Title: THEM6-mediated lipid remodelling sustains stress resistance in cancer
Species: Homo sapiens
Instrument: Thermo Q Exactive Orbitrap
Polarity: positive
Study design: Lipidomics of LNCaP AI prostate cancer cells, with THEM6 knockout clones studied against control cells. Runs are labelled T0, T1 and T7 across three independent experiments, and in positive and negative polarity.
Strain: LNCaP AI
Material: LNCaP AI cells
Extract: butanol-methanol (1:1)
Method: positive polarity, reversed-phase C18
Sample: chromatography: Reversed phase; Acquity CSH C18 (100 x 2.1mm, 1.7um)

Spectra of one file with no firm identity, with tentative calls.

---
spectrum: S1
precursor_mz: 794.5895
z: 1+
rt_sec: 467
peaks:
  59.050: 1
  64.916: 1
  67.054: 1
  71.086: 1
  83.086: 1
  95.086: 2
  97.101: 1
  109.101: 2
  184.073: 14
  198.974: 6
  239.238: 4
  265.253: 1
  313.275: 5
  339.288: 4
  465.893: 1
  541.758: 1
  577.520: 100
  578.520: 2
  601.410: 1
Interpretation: Peaks explained: 577.520 C37H69O4+, 313.275 C19H37O3+, 239.238 C16H31O+, 184.073 C5H15NO4P+. Ion formula probably C42H85NO10P+.

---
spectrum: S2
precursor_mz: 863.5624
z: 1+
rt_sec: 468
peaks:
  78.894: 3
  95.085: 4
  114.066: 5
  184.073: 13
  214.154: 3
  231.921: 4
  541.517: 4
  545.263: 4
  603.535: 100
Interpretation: Likely the lipid PI 36:2 (C45H83O13P, [M+H]+). Estimated probability 0.81.

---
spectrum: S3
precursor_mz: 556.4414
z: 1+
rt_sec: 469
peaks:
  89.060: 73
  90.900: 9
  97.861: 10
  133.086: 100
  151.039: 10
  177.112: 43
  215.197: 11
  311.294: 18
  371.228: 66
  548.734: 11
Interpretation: Peaks explained: 371.228 C16H35O9+, 177.112 C8H17O4+, 151.039 C8H7O3+, 133.086 C6H13O3+, 89.060 C4H9O2+. [M+NH4]+ of C28H58O9; probably Octaethylene glycol monododecyl ether, CCCCCCCCCCCCOCCOCCOCCOCCOCCOCCOCCOCCO or a near isomer. Estimated probability 0.74.
Chance of each structure for C28H58O9 [M+NH4]+: Octaethylene glycol monododecyl ether, CCCCCCCCCCCCOCCOCCOCCOCCOCCOCCOCCOCCO (0.74); something else (0.26)

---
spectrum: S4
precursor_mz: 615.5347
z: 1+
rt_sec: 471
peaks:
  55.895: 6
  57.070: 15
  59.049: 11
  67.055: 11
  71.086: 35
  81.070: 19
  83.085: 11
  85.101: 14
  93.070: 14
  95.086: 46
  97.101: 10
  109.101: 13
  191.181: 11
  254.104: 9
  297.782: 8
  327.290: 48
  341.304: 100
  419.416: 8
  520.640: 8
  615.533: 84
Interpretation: Small ions: 109.101 C8H13+, 95.086 C7H11+, 93.070 C7H9+, 85.101 C6H13+, 83.085 C6H11+, 81.070 C6H9+, 71.086 C5H11+, 57.070 C4H9+. Ranked ion formulas (unconfirmed): C40H71O4+ (78% of fragment height). If right, neutral C40H70O4, [M+H]+. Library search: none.

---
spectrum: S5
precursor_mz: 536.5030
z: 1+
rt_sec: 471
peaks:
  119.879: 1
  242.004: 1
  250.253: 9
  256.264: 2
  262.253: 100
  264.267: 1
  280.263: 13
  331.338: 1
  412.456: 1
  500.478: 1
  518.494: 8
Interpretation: Assigned ions: 518.494 C34H64NO2+, 280.263 C18H34NO+, 262.253 C18H32N+, 250.253 C17H32N+. Tentatively the lipid Cer 34:2;O2 (C34H65NO3, [M+H]+). Estimated probability 0.53.

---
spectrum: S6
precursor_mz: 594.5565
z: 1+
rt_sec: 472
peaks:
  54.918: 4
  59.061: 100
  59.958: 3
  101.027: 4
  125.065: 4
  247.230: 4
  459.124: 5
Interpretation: Small ions: 59.061 C2H7N2+. Ranked ion formulas (unconfirmed): C36H72N3O3+ (55% of fragment height). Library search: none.

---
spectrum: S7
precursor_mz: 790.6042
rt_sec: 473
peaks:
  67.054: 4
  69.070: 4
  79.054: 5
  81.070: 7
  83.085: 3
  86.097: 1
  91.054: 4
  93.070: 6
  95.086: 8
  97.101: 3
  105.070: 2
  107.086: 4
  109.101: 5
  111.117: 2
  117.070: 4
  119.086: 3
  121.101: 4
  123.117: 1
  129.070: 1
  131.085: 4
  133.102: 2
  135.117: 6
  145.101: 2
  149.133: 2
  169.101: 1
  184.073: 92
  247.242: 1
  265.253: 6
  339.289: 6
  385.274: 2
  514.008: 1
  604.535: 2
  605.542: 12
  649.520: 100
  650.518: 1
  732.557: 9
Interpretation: Small ions: 135.117 C10H15+, 95.086 C7H11+, 93.070 C7H9+, 81.070 C6H9+. Formula: undetermined. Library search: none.

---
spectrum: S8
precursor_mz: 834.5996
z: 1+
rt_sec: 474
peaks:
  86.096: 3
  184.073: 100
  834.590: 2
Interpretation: Likely the lipid PC 40:6 (C48H84NO8P, [M+H]+). Estimated probability 0.84.

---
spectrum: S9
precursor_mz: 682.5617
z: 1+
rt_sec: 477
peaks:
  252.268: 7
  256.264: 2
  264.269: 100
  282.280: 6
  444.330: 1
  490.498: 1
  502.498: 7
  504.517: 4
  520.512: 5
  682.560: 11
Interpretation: Likely the lipid HexCer 34:1;O2 (C40H77NO8, [M+H-H2O]+). Estimated probability 0.81.

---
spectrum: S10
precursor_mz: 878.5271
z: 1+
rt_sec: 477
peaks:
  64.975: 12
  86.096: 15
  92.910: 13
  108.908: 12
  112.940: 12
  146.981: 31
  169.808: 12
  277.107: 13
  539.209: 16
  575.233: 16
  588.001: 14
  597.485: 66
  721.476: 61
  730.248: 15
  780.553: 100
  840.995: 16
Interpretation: Neutral losses: H3PO4 to 780.553. Small ions: 86.096 C5H12N+. Formula: undetermined. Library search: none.

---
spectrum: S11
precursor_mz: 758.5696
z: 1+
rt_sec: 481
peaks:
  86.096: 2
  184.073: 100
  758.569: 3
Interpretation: Ion C42H81NO8P+, likely [M+H]+ of C42H80NO8P; structure open. Estimated probability 0.89.

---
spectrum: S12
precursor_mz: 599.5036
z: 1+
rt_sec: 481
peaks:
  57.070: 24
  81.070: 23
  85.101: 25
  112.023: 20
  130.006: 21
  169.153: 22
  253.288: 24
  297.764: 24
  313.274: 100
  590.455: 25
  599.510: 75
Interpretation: Small ions: 85.101 C6H13+, 81.070 C6H9+, 57.070 C4H9+. Ranked ion formulas (unconfirmed): C39H67O4+ (56% of fragment height). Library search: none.

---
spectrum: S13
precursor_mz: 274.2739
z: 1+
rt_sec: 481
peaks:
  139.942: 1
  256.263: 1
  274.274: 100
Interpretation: Neutral losses: H2O to 256.263. Ion formula probably C16H36NO2+. A better scan would help confirm this. Estimated probability 0.75.
Chance of each structure for C16H32O2 [M+NH4]+: Palmitic acid, CCCCCCCCCCCCCCCC(=O)O (0.30); Ethyl myristate, CCCCCCCCCCCCCC(=O)OCC (0.03); something else (0.67)

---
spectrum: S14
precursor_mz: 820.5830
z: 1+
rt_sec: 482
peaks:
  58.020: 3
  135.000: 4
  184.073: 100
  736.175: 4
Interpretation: Ion formula probably C47H83NO8P+.

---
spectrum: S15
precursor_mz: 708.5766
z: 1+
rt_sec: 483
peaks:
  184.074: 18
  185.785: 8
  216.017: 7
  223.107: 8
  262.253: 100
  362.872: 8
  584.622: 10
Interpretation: Ion formula probably C40H79NNaO7+. This ion alone may not settle the call. Estimated probability 0.80.
